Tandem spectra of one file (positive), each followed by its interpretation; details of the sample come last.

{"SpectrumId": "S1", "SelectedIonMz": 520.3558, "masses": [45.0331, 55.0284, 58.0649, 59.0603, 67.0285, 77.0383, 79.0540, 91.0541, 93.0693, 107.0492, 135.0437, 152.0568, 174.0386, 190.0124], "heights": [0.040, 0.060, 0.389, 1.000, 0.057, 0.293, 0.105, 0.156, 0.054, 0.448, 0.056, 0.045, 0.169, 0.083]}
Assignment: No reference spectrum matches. Formula: undetermined. Fragments with one fitting formula: 107.0492 C7H7O+, 91.0541 C7H7+, 79.0540 C6H7+, 77.0383 C6H5+, 59.0603 C2H7N2+, 58.0649 C3H8N+. Retention 264 s.

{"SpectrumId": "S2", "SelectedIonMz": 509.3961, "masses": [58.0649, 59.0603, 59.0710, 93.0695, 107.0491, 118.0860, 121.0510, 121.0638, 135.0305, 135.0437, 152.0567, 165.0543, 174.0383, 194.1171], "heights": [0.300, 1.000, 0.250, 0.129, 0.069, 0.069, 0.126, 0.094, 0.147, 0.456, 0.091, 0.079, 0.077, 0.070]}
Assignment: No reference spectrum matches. Formula: undetermined. Fragments with one fitting formula: 135.0305 C5H3N4O+, 121.0510 C5H5N4+, 118.0860 C5H12NO2+, 107.0491 C7H7O+, 59.0603 C2H7N2+, 58.0649 C3H8N+. Retention 261 s.

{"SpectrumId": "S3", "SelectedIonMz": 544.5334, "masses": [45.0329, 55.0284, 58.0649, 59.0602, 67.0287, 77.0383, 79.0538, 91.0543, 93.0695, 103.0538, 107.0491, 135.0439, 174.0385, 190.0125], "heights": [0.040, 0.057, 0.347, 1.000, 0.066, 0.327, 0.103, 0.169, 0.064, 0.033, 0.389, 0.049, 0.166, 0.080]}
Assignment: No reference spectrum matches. Formula: undetermined. Fragments with one fitting formula: 107.0491 C7H7O+, 91.0543 C7H7+, 79.0538 C6H7+, 77.0383 C6H5+, 67.0287 C3H3N2+, 59.0602 C2H7N2+, 58.0649 C3H8N+. Retention 261 s.

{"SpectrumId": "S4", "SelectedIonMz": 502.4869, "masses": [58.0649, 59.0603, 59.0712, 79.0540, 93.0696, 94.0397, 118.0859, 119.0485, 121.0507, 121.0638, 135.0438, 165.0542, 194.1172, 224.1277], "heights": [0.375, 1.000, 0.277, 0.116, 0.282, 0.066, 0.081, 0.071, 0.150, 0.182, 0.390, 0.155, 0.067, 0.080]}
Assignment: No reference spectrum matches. Formula: undetermined. Fragments with one fitting formula: 121.0507 C5H5N4+, 118.0859 C5H12NO2+, 94.0397 C4H4N3+, 93.0696 C7H9+, 79.0540 C6H7+, 59.0603 C2H7N2+, 58.0649 C3H8N+. Retention 250 s.

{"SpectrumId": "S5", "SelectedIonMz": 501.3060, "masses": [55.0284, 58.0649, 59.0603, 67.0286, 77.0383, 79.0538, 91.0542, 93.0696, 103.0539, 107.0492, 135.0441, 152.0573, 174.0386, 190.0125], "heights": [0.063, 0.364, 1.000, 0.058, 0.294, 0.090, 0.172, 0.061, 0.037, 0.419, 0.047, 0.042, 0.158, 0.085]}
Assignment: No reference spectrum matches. Formula: undetermined. Fragments with one fitting formula: 107.0492 C7H7O+, 93.0696 C7H9+, 91.0542 C7H7+, 79.0538 C6H7+, 77.0383 C6H5+, 59.0603 C2H7N2+, 58.0649 C3H8N+. Retention 262 s.

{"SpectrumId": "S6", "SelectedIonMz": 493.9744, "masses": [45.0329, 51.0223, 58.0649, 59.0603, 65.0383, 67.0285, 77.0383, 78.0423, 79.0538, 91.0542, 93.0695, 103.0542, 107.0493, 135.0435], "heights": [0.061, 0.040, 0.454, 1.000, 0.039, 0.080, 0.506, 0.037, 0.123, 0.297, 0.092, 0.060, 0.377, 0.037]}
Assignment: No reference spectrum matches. Formula: undetermined. Fragments with one fitting formula: 107.0493 C7H7O+, 103.0542 C8H7+, 93.0695 C7H9+, 91.0542 C7H7+, 77.0383 C6H5+, 59.0603 C2H7N2+, 58.0649 C3H8N+. Retention 248 s.

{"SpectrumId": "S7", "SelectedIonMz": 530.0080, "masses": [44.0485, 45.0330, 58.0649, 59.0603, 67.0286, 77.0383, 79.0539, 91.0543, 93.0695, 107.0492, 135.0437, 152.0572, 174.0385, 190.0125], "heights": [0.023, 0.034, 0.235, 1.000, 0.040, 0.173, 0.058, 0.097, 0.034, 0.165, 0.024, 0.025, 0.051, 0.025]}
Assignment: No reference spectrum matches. Formula: undetermined. Fragments with one fitting formula: 107.0492 C7H7O+, 91.0543 C7H7+, 79.0539 C6H7+, 77.0383 C6H5+, 59.0603 C2H7N2+, 58.0649 C3H8N+. Retention 275 s.

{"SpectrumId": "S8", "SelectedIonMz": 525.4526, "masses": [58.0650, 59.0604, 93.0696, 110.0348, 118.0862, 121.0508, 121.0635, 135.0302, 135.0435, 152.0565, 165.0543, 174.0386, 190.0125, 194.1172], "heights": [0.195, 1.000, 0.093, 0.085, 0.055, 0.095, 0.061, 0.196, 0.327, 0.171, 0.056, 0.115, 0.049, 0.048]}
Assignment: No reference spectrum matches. Formula: undetermined. Fragments with one fitting formula: 135.0302 C5H3N4O+, 121.0508 C5H5N4+, 118.0862 C5H12NO2+, 110.0348 C4H4N3O+, 93.0696 C7H9+, 59.0604 C2H7N2+, 58.0650 C3H8N+. Retention 271 s.

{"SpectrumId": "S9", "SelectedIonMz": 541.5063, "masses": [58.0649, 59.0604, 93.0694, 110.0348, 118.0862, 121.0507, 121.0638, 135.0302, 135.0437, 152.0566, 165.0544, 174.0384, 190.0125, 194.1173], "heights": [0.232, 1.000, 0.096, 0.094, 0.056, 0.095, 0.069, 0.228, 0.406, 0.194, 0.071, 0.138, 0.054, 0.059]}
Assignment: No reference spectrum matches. Formula: undetermined. Fragments with one fitting formula: 135.0302 C5H3N4O+, 121.0507 C5H5N4+, 118.0862 C5H12NO2+, 110.0348 C4H4N3O+, 59.0604 C2H7N2+, 58.0649 C3H8N+. Retention 270 s.

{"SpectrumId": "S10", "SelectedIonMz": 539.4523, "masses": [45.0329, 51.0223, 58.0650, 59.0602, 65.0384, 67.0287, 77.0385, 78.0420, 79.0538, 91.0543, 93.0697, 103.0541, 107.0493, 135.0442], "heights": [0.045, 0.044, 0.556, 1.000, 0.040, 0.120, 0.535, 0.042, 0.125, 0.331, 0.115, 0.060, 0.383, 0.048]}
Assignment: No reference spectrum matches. Formula candidates: C30H59N4O4+ 0.35. Fragments with one fitting formula: 107.0493 C7H7O+, 103.0541 C8H7+, 93.0697 C7H9+, 91.0543 C7H7+, 79.0538 C6H7+, 77.0385 C6H5+, 67.0287 C3H3N2+, 59.0602 C2H7N2+, 58.0650 C3H8N+. Retention 245 s.

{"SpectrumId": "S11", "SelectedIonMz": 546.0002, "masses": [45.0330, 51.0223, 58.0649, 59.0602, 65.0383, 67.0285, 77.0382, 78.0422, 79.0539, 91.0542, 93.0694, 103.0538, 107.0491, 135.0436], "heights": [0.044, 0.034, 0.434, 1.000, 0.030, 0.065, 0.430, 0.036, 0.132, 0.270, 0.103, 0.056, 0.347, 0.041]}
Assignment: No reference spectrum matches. Formula: undetermined. Fragments with one fitting formula: 107.0491 C7H7O+, 91.0542 C7H7+, 79.0539 C6H7+, 77.0382 C6H5+, 59.0602 C2H7N2+, 58.0649 C3H8N+. Retention 251 s.

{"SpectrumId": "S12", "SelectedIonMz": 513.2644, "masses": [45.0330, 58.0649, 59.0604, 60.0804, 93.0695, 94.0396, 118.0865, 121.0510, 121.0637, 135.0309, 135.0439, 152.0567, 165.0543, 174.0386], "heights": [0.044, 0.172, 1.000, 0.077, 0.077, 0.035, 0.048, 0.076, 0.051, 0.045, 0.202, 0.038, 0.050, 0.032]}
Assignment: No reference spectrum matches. Formula: undetermined. Fragments with one fitting formula: 121.0510 C5H5N4+, 93.0695 C7H9+, 60.0804 C3H10N+, 59.0604 C2H7N2+, 58.0649 C3H8N+. Retention 274 s.

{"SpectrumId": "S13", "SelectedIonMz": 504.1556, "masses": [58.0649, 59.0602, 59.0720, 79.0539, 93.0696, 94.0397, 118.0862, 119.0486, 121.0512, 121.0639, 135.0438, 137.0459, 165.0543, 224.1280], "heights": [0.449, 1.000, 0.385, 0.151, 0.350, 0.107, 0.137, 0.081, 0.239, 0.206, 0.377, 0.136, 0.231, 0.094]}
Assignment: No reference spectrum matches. Formula: undetermined. Fragments with one fitting formula: 137.0459 C5H5N4O+, 121.0512 C5H5N4+, 118.0862 C5H12NO2+, 94.0397 C4H4N3+, 93.0696 C7H9+, 79.0539 C6H7+, 59.0602 C2H7N2+, 58.0649 C3H8N+. Retention 243 s.

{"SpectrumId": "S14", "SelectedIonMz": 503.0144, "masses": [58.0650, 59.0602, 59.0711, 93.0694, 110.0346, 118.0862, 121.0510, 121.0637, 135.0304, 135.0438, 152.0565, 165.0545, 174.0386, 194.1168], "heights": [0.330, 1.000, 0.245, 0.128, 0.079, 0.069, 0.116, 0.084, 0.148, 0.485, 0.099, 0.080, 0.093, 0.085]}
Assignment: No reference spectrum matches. Formula: undetermined. Fragments with one fitting formula: 135.0304 C5H3N4O+, 121.0510 C5H5N4+, 118.0862 C5H12NO2+, 110.0346 C4H4N3O+, 59.0602 C2H7N2+, 58.0650 C3H8N+. Retention 260 s.

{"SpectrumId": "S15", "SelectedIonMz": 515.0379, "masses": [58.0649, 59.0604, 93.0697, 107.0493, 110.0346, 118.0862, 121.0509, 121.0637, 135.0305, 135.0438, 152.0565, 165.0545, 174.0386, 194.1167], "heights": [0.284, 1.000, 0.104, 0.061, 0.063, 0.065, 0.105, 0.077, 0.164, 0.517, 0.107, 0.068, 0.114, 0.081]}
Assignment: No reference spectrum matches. Formula: undetermined. Fragments with one fitting formula: 135.0305 C5H3N4O+, 121.0509 C5H5N4+, 118.0862 C5H12NO2+, 110.0346 C4H4N3O+, 107.0493 C7H7O+, 93.0697 C7H9+, 59.0604 C2H7N2+, 58.0649 C3H8N+. Retention 267 s.

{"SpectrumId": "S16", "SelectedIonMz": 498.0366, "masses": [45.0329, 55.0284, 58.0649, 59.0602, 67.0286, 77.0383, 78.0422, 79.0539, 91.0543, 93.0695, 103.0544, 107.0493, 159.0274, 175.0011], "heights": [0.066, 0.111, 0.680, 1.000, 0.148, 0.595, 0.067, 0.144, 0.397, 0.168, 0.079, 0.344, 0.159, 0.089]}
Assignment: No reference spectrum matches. Formula: undetermined. Fragments with one fitting formula: 107.0493 C7H7O+, 103.0544 C8H7+, 93.0695 C7H9+, 91.0543 C7H7+, 79.0539 C6H7+, 77.0383 C6H5+, 59.0602 C2H7N2+, 58.0649 C3H8N+. Retention 239 s.

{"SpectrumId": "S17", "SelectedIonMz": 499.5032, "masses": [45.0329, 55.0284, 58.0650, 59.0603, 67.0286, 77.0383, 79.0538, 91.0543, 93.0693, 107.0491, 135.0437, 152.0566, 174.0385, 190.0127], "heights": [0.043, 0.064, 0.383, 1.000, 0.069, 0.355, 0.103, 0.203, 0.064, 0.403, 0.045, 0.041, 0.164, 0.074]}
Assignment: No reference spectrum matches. Formula: undetermined. Fragments with one fitting formula: 107.0491 C7H7O+, 91.0543 C7H7+, 77.0383 C6H5+, 59.0603 C2H7N2+, 58.0650 C3H8N+. Retention 258 s.

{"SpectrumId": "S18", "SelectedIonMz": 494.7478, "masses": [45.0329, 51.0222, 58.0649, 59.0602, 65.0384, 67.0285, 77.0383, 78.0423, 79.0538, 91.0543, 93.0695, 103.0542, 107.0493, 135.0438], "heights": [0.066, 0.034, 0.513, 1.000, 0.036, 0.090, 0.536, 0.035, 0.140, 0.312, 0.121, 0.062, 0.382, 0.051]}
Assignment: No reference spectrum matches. Formula: undetermined. Fragments with one fitting formula: 107.0493 C7H7O+, 103.0542 C8H7+, 93.0695 C7H9+, 91.0543 C7H7+, 77.0383 C6H5+, 59.0602 C2H7N2+, 58.0649 C3H8N+. Retention 247 s.

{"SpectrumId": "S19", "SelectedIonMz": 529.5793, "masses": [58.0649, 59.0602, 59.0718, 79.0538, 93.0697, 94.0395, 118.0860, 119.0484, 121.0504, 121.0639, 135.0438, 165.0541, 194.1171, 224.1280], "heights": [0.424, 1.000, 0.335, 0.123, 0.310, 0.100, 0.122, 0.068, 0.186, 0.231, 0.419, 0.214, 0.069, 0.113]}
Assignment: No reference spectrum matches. Formula: undetermined. Fragments with one fitting formula: 118.0860 C5H12NO2+, 93.0697 C7H9+, 79.0538 C6H7+, 59.0602 C2H7N2+, 58.0649 C3H8N+. Retention 244 s.

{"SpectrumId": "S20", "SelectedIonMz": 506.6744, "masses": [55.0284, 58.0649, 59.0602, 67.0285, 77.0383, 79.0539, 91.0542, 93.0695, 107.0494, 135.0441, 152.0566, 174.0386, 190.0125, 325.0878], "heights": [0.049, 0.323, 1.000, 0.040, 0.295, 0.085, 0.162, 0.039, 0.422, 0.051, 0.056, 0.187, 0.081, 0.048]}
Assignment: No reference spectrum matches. Formula: undetermined. Fragments with one fitting formula: 107.0494 C7H7O+, 91.0542 C7H7+, 79.0539 C6H7+, 77.0383 C6H5+, 59.0602 C2H7N2+, 58.0649 C3H8N+. Retention 266 s.

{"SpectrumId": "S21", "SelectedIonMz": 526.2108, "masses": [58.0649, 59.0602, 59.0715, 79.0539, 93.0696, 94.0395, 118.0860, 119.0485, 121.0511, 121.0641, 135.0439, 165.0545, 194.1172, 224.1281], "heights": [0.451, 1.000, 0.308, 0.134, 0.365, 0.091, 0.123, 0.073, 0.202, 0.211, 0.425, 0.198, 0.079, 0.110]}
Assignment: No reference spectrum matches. Formula: undetermined. Fragments with one fitting formula: 121.0511 C5H5N4+, 118.0860 C5H12NO2+, 93.0696 C7H9+, 79.0539 C6H7+, 59.0602 C2H7N2+, 58.0649 C3H8N+. Retention 246 s.

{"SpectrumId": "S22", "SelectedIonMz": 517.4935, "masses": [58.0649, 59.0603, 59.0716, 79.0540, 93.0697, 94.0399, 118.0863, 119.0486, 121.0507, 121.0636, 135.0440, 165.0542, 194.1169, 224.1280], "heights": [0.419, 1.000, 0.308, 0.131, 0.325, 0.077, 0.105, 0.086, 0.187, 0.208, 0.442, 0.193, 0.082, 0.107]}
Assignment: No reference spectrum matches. Formula: undetermined. Fragments with one fitting formula: 121.0507 C5H5N4+, 118.0863 C5H12NO2+, 94.0399 C4H4N3+, 93.0697 C7H9+, 79.0540 C6H7+, 59.0603 C2H7N2+, 58.0649 C3H8N+. Retention 246 s.

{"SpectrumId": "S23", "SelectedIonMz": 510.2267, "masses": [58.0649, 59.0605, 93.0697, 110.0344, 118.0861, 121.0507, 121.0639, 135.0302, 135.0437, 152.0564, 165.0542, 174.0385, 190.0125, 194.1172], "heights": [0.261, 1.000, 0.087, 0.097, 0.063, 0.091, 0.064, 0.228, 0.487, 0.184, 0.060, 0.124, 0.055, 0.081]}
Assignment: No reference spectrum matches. Formula: undetermined. Fragments with one fitting formula: 135.0302 C5H3N4O+, 121.0507 C5H5N4+, 118.0861 C5H12NO2+, 93.0697 C7H9+, 59.0605 C2H7N2+, 58.0649 C3H8N+. Retention 268 s.

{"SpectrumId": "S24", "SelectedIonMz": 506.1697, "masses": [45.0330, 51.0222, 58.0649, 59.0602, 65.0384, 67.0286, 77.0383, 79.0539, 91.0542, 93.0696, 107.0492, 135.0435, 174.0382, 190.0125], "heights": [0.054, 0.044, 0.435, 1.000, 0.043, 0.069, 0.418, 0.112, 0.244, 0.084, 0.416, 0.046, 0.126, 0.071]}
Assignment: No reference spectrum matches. Formula candidates: C22H28N5O7S+ 0.11. Fragments with one fitting formula: 107.0492 C7H7O+, 93.0696 C7H9+, 91.0542 C7H7+, 79.0539 C6H7+, 77.0383 C6H5+, 59.0602 C2H7N2+, 58.0649 C3H8N+. Retention 254 s.

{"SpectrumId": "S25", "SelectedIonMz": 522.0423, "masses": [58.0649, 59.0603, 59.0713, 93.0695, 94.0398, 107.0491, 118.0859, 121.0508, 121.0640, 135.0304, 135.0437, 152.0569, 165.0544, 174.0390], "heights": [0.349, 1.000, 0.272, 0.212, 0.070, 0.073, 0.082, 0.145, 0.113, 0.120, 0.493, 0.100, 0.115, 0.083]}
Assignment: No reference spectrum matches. Formula: undetermined. Fragments with one fitting formula: 135.0304 C5H3N4O+, 121.0508 C5H5N4+, 118.0859 C5H12NO2+, 107.0491 C7H7O+, 94.0398 C4H4N3+, 93.0695 C7H9+, 59.0603 C2H7N2+, 58.0649 C3H8N+. Retention 255 s.

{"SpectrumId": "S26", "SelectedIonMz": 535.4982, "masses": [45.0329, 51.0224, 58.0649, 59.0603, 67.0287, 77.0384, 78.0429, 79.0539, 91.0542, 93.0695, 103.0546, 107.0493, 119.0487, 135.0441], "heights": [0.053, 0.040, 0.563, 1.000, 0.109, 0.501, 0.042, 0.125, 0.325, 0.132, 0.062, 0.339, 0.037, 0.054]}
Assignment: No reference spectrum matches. Formula candidates: C37H63N2+ 0.68. If C37H63N2+: fragments: 103.0546 C8H7+, 93.0695 C7H9+, 91.0542 C7H7+, 79.0539 C6H7+, 77.0384 C6H5+, 67.0287 C3H3N2+, 59.0603 C2H7N2+, 58.0649 C3H8N+, 51.0224 C4H3+. Retention 244 s.

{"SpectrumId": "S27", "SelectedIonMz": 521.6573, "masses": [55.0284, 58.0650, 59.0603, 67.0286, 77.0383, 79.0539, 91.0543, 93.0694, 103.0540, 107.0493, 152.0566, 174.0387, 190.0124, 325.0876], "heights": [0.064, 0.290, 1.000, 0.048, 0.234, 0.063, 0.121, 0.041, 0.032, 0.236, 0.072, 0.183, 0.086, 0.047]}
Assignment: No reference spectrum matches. Formula: undetermined. Fragments with one fitting formula: 107.0493 C7H7O+, 91.0543 C7H7+, 79.0539 C6H7+, 77.0383 C6H5+, 59.0603 C2H7N2+, 58.0650 C3H8N+. Retention 271 s.

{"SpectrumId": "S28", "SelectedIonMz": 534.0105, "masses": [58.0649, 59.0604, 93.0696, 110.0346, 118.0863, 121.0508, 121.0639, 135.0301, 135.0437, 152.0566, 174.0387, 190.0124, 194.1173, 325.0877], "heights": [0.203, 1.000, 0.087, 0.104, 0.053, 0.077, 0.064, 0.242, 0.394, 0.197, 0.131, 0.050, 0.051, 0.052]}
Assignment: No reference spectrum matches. Formula: undetermined. Fragments with one fitting formula: 135.0301 C5H3N4O+, 121.0508 C5H5N4+, 118.0863 C5H12NO2+, 110.0346 C4H4N3O+, 93.0696 C7H9+, 59.0604 C2H7N2+, 58.0649 C3H8N+. Retention 270 s.

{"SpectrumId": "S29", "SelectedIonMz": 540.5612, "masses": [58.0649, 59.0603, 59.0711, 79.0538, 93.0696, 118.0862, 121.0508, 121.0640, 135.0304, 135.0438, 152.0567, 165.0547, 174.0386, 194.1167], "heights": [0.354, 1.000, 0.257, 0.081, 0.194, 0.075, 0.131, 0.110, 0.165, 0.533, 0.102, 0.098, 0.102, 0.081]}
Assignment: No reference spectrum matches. Formula: undetermined. Fragments with one fitting formula: 135.0304 C5H3N4O+, 121.0508 C5H5N4+, 118.0862 C5H12NO2+, 93.0696 C7H9+, 79.0538 C6H7+, 59.0603 C2H7N2+, 58.0649 C3H8N+. Retention 257 s.

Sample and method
Study organism: Water
Method: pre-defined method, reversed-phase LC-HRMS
Material: river water passive sampler extract
